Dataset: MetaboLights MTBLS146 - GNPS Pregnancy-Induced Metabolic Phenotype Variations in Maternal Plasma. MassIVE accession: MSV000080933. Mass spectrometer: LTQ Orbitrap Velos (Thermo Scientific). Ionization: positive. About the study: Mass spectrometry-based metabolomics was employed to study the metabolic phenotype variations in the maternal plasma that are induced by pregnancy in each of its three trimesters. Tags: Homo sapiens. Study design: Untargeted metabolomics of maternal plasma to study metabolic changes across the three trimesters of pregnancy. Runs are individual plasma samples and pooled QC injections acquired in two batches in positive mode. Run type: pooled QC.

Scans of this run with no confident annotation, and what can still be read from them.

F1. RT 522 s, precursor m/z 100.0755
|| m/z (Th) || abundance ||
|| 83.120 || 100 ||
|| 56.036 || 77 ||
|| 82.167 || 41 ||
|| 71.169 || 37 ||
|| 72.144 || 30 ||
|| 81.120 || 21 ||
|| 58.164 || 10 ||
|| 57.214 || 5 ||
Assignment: Composition C5H10NO+; not identified further. This scan alone may not settle the call. Some main peaks are unassigned, so the spectrum may be mixed.

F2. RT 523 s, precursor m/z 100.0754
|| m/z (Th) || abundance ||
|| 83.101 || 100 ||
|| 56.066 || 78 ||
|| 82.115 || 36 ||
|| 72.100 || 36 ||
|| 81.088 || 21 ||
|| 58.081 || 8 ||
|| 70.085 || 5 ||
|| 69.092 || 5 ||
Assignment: Tentative composition C5H10NO+. Some main peaks are unassigned, so the spectrum may be mixed.

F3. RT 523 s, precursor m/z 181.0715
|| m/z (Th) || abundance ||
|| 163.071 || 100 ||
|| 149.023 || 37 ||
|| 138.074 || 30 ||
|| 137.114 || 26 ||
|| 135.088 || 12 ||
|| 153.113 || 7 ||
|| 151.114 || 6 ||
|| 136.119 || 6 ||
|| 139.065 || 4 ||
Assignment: Composition C7H9N4O2+; not identified further. This scan alone may not settle the call. Some main peaks are unassigned, so the spectrum may be mixed.

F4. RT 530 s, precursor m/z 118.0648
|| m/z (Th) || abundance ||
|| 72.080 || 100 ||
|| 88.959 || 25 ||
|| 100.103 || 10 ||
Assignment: Tentative composition C8H8N+. This scan alone may not settle the call. Some main peaks are unassigned, so the spectrum may be mixed.

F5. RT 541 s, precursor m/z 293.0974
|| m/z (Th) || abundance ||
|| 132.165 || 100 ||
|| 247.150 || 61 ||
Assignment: Tentative composition C10H17N2O8+. Another ion of the same compound would help confirm this. Some main peaks are unassigned, so the spectrum may be mixed.

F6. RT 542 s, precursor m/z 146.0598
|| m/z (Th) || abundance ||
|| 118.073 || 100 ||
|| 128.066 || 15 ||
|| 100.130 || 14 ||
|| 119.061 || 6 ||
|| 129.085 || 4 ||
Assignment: Tentative composition C9H8NO+. This scan alone may not settle the call. Some main peaks are unassigned, so the spectrum may be mixed.

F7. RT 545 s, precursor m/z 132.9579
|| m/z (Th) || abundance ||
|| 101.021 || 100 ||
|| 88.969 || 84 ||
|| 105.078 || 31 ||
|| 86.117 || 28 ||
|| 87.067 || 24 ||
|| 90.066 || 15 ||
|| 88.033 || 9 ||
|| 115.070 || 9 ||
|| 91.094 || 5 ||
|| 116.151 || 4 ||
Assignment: Reads as inorganic or metal-containing ion. This scan alone may not settle the call.

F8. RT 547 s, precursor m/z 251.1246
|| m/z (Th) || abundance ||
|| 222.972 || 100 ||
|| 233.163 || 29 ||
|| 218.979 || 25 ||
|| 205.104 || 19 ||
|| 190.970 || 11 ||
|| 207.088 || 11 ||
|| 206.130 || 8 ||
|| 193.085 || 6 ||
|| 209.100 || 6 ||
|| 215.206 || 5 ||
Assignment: Tentative composition C12H20NaO4+. Another ion of the same compound would help confirm this. Some main peaks are unassigned, so the spectrum may be mixed.

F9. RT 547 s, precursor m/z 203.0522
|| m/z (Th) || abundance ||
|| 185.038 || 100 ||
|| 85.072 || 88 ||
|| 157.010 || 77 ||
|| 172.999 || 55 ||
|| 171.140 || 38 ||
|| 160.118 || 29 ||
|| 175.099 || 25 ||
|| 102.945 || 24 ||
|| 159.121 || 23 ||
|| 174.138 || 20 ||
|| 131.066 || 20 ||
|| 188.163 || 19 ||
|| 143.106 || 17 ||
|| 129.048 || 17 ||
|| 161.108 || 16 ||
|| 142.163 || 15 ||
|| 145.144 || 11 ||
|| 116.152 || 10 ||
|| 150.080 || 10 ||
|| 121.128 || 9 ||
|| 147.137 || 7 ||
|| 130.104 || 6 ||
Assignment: Tentative composition C7H8N4NaO2+. Another ion of the same compound would help confirm this. Some main peaks are unassigned, so the spectrum may be mixed.

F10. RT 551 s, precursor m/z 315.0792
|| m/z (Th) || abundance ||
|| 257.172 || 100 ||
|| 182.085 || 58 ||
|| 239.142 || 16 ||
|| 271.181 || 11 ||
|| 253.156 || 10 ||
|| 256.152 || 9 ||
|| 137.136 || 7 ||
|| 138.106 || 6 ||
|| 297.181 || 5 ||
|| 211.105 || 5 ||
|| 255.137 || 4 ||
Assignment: Tentative composition C10H16N2NaO8+. This scan alone may not settle the call. Some main peaks are unassigned, so the spectrum may be mixed.

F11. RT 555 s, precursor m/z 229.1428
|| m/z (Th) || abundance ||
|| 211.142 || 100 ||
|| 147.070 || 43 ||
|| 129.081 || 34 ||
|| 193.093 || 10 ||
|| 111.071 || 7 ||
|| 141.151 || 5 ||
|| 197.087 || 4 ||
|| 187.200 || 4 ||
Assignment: Tentative composition C12H21O4+. This scan alone may not settle the call. Some main peaks are unassigned, so the spectrum may be mixed.

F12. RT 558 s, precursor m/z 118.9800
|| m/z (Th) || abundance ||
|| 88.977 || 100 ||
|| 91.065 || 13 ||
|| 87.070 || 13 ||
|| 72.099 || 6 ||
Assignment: Reads as inorganic or metal-containing ion. This scan alone may not settle the call.

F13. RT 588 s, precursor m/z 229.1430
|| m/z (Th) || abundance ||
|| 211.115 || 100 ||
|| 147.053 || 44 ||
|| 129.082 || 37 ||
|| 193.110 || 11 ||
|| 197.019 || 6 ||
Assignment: Composition C12H21O4+; not identified further. This scan alone may not settle the call. Some main peaks are unassigned, so the spectrum may be mixed.

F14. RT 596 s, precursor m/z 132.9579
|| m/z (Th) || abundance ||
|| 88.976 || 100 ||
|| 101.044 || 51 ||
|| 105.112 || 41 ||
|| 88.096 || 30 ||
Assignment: Reads as inorganic or metal-containing ion. This scan alone may not settle the call.

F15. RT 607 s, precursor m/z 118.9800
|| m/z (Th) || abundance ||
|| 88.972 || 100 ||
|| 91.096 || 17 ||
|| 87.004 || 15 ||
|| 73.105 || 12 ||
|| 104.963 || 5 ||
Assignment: Reads as inorganic or metal-containing ion. This scan alone may not settle the call.

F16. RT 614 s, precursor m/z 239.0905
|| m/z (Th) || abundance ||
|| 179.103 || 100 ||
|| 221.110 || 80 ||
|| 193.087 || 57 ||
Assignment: Tentative composition C12H15O5+. This scan alone may not settle the call. Some main peaks are unassigned, so the spectrum may be mixed.

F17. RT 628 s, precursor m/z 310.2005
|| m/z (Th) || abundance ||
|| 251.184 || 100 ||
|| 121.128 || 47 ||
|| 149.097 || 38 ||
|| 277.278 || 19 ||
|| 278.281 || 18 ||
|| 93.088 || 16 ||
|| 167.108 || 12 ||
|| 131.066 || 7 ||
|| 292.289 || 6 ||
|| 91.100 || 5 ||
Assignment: Tentative composition C15H29NNaO4+. Another ion of the same compound would help confirm this.
Peaks:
- 167.108 C10H15O2+
- 149.097 C10H13O+

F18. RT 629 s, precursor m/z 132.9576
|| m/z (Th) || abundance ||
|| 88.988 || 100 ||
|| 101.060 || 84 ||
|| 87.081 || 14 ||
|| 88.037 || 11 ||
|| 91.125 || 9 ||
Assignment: Reads as inorganic or metal-containing ion. This scan alone may not settle the call.

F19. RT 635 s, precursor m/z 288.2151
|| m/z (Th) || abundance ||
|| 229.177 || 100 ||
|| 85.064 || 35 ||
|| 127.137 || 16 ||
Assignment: Tentative composition C15H30NO4+. This scan alone may not settle the call. Some main peaks are unassigned, so the spectrum may be mixed.

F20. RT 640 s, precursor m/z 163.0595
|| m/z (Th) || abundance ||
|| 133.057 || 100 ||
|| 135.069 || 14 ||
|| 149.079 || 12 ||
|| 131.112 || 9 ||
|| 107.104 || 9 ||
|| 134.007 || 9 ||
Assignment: Tentative composition C6H11O5+. This scan alone may not settle the call. Some main peaks are unassigned, so the spectrum may be mixed.

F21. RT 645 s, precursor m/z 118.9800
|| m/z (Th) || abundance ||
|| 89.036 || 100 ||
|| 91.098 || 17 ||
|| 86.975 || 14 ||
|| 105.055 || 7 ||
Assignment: Reads as inorganic or metal-containing ion. This scan alone may not settle the call.

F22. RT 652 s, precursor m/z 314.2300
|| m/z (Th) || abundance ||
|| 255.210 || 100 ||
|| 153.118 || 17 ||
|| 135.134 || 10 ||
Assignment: Tentative composition C17H32NO4+. This scan alone may not settle the call. Some main peaks are unassigned, so the spectrum may be mixed.
